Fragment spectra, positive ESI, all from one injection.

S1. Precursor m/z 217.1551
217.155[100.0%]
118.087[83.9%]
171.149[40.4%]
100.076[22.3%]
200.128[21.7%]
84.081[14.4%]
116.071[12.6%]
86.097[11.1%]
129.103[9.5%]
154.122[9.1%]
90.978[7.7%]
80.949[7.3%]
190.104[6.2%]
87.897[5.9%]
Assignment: C10H21N2O3+; most likely C10H20N2O3 as [M+H]+. No structure assigned. Class: Carboxylic acids and derivatives. A better scan would help confirm this. Eluted at 0.7 min.
Peaks:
- 217.155: C10H21N2O3+ (precursor)
- 171.149: C9H19N2O+ loss of CH2O2
- 154.122: C9H16NO+ loss of CH5NO2
- 129.103: C6H13N2O+ loss of C4H8O2
- 118.087: C5H12NO2+ loss of C5H9NO
- 116.071: C5H10NO2+
- 100.076: C5H10NO+
- 86.097: C5H12N+
- 84.081: C5H10N+

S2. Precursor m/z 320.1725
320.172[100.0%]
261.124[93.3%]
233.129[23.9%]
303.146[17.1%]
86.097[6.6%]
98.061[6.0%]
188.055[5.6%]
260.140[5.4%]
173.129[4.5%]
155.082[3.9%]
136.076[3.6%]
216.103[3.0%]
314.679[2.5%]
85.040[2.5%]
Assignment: [M+H]+ of C15H21N5O3; a weak lead is N=C(N)NCCCC1NC(=O)C(Cc2ccc(O)cc2)NC1=O or something close to it. Eluted at 0.8 min.
Peaks:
- 320.172: C15H22N5O3+ (precursor)
- 303.146: C15H19N4O3+ loss of NH3
- 261.124: C14H17N2O3+ loss of CH5N3
- 260.140: C14H18N3O2+ loss of CH4N2O
- 233.129: C13H17N2O2+ loss of C2H5N3O
- 173.129: C8H17N2O2+
- 155.082: C7H11N2O2+
- 98.061: C5H8NO+
- 86.097: C5H12N+
Chance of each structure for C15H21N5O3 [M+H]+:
- N=C(N)NCCCC1NC(=O)C(Cc2ccc(O)cc2)NC1=O: 68%
- other: 32%

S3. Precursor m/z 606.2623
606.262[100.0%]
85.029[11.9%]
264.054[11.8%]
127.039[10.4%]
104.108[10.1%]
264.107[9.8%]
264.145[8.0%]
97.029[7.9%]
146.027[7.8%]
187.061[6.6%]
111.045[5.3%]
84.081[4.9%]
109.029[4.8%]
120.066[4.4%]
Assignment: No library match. No formula scored well. By mass alone: 120.066 C4H10NO3+, 111.045 C6H7O2+, 109.029 C6H5O2+, 104.108 C5H14NO+, 97.029 C5H5O2+, 85.029 C4H5O2+, 84.081 C5H10N+. Often a marker: 104.108 (choline), 84.081 (lysine or pipecolate immonium); isomers are possible. Eluted at 0.3 min.

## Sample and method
Sample origin: Mus musculus
MS platform: Q Exactive
Health: healthy
Material: feces
Method: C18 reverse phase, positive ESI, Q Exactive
Extract: methanol-water (4:1)
Data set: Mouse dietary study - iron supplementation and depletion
